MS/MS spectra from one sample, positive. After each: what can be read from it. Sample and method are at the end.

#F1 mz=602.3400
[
(60.081, 5) = C3H10N+
(86.096, 24) = C5H12N+
(104.107, 81) = C5H14NO+
(125.000, 5) = C2H6O4P+
(154.013, 2)
(184.073, 100) = C5H15NO4P+
(185.077, 5)
(339.795, 3)
(343.883, 2)
(554.451, 3)
]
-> Likely the lipid PC 22:4;O (C30H52NO9P, [M+H]+). Retention time: 297 s.

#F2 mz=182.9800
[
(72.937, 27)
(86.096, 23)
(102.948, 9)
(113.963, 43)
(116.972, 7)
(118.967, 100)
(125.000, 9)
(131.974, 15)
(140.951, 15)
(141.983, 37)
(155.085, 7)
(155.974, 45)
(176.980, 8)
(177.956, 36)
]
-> Reads as inorganic or metal-containing ion. Retention time: 298 s.

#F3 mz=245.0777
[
(81.070, 9) = C6H9+ loss of C6H5NaO4
(91.054, 8) = C7H7+ loss of C5H7NaO4
(97.101, 19)
(117.070, 11) = C9H9+ loss of C3H5NaO4
(125.096, 21) = C8H13O+ loss of C4HNaO3
(129.070, 8) = C10H9+ loss of C2H5NaO4
(143.086, 7) = C11H11+ loss of CH3NaO4
(157.101, 9)
(171.117, 6)
(183.116, 7)
(189.112, 11)
(199.148, 10)
(227.142, 26)
(245.078, 100) = C12H14NaO4+ (precursor)
]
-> Best ion formula, uncertain: C12H14NaO4+. A better scan would help confirm this. Retention time: 299 s.

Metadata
Organism: Mus musculus
Acquired on: Q Exactive
Preparation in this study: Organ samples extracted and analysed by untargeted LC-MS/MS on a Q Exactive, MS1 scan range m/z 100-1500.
Sex: female
Material: heart
Dataset: ABX 3D Mouse Plates 22-28
